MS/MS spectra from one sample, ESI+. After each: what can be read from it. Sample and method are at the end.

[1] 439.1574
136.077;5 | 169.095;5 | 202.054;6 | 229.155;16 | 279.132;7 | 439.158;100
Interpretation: Ion C19H28NaO10+, likely [M+Na]+ of C19H28O10; structure open. This scan alone may not settle the call. Estimated probability 0.88. Observed at 2.9 min.
Chance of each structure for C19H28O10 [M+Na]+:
COc1cc(C=CCO)ccc1OC(CO)COC1OC(CO)C(O)C(O)C1O 33%
other 67%
Assigned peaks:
229.155 = C14H22NaO+
439.158 = C19H28NaO10+ precursor

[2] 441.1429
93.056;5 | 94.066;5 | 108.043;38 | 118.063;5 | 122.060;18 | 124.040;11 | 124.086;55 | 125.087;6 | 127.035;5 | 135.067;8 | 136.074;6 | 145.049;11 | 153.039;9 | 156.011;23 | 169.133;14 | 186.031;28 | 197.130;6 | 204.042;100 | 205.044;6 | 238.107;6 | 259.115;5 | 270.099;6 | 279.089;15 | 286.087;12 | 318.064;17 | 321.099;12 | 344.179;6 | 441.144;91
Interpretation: [M+H]+ of C18H24N4O7S, probably Cc1cc(C)nc(NS(=O)(=O)c2ccc(NC3OC(CO)C(O)C(O)C3O)cc2)n1. Likely class: Benzene and substituted derivatives. Estimated probability 0.74. Observed at 1.1 min.
Chance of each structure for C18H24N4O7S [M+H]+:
Cc1cc(C)nc(NS(=O)(=O)c2ccc(NC3OC(CO)C(O)C(O)C3O)cc2)n1 74%
other 26%
Assigned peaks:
94.066 = C6H8N+
108.043 = C6H6NO+
118.063 = C8H8N+
122.060 = C7H8NO+
124.040 = C6H6NO2+
124.086 = C6H10N3+
135.067 = C6H7N4+
136.074 = C8H10NO+
156.011 = C6H6NO2S+
169.133 = C9H17N2O+
186.031 = C6H8N3O2S+
197.130 = C15H17+
238.107 = C12H16NO4+
270.099 = C9H20NO6S+
279.089 = C12H15N4O2S+
286.087 = C16H16NO2S+
441.144 = C18H25N4O7S+ precursor

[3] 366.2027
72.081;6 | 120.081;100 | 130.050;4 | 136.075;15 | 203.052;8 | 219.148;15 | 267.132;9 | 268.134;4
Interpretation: Tentatively Thr-Phe-Val, CC(C)C(NC(=O)C(Cc1ccccc1)NC(=O)C(N)C(C)O)C(=O)O or a related isomer (C18H27N3O5, [M+H]+). Estimated probability 0.52. Observed at 1.7 min.
Assigned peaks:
72.081 = C4H10N+
120.081 = C8H10N+
136.075 = C8H10NO+
219.148 = C13H19N2O+
267.132 = C13H19N2O4+ (loss of C5H9NO)

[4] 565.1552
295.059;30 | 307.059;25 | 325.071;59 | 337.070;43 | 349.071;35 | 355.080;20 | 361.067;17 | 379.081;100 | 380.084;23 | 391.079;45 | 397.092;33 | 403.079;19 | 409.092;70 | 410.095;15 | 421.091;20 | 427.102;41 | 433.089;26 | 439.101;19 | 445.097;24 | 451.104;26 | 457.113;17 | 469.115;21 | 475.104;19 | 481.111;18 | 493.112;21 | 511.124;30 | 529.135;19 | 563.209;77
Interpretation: The ion is C26H29O14+. Observed at 3.5 min.

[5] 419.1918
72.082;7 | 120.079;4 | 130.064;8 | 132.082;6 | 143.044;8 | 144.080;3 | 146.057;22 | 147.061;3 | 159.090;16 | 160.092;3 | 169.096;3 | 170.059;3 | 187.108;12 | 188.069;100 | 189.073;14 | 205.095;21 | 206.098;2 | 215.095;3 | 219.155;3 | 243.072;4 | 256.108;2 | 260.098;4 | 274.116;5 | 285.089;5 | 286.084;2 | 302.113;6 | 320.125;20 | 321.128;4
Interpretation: [M+H]+ of C20H26N4O6; probably CC(C)C(NC(=O)C(N)CC(=O)O)C(=O)NC(Cc1c[nH]c2ccccc12)C(=O)O or a near isomer. Likely class: Polypeptides. Estimated probability 0.73. Observed at 3.5 min.
Chance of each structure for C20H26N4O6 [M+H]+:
CC(C)C(NC(=O)C(N)CC(=O)O)C(=O)NC(Cc1c[nH]c2ccccc12)C(=O)O 73%
other 27%
Assigned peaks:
130.064 = C9H8N+
143.044 = C5H7N2O3+
159.090 = C10H11N2+
187.108 = C8H15N2O3+
188.069 = C11H10NO2+
205.095 = C11H13N2O2+
274.116 = C14H16N3O3+

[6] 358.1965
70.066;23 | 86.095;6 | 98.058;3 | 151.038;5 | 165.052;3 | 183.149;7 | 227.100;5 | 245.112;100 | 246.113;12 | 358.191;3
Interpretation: Tentatively Ile-Pro-Glu, CCC(C)C(N)C(=O)N1CCCC1C(=O)NC(CCC(=O)O)C(=O)O or a related isomer (C16H27N3O6, [M+H]+). Estimated probability 0.52. Observed at 1.0 min.
Chance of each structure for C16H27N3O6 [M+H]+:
Ile-Pro-Glu, CCC(C)C(N)C(=O)N1CCCC1C(=O)NC(CCC(=O)O)C(=O)O 13%
Leu-Pro-Glu, CC(C)CC(N)C(=O)N1CCCC1C(=O)NC(CCC(=O)O)C(=O)O 10%
other 77%
Assigned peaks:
70.066 = C4H8N+
86.095 = C5H12N+
151.038 = C8H7O3+
183.149 = C10H19N2O+
227.100 = C10H15N2O4+
245.112 = C10H17N2O5+
358.191 = C16H28N3O6+ precursor

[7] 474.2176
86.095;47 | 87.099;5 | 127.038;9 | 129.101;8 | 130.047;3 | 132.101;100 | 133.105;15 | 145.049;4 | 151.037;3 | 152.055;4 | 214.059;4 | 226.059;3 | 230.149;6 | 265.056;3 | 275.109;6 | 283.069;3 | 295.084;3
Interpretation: Ion C19H32N5O9+, likely [M+H]+ of C19H31N5O9; structure open. Likely class: Polypeptides. This scan alone may not settle the call. Estimated probability 0.84. Observed at 0.4 min.
Chance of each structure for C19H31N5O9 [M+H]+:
CC(C)C(N)C(=O)NC(CC(=O)O)C(=O)NCC(=O)N1CCCC1C(=O)NC(CO)C(=O)O (in silico) 14%
other 86%
Assigned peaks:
86.095 = C5H12N+
127.038 = C6H7O3+
129.101 = C6H13N2O+
132.101 = C6H14NO2+
230.149 = C10H20N3O3+

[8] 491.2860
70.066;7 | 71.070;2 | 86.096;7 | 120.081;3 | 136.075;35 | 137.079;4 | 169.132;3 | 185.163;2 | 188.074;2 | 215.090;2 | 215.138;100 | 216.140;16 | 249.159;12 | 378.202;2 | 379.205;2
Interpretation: Ion formula probably C25H39N4O6+. Estimated probability 0.76. Observed at 3.6 min.
Chance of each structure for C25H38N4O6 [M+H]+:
CCC(C)C(NC(=O)C(N)Cc1ccc(O)cc1)C(=O)N1CCCC1C(=O)NC(C(=O)O)C(C)C (in silico) 7%
CCC(C)C(N)C(=O)NC(Cc1ccc(O)cc1)C(=O)N1CCCC1C(=O)NC(C(=O)O)C(C)C (in silico) 4%
CC(C)CC(N)C(=O)NC(Cc1ccc(O)cc1)C(=O)N1CCCC1C(=O)NC(C(=O)O)C(C)C (in silico) 3%
other 86%
Assigned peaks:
86.096 = C5H12N+
136.075 = C8H10NO+
215.138 = C10H19N2O3+
249.159 = C14H21N2O2+

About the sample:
Source given for the study: food metagenome
Mass spectrometer: maXis
Material: food and beverage
Extract: ethanol
Method: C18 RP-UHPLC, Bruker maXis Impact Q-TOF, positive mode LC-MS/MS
Study: Global Foodomics dataset 3500
Tags: food
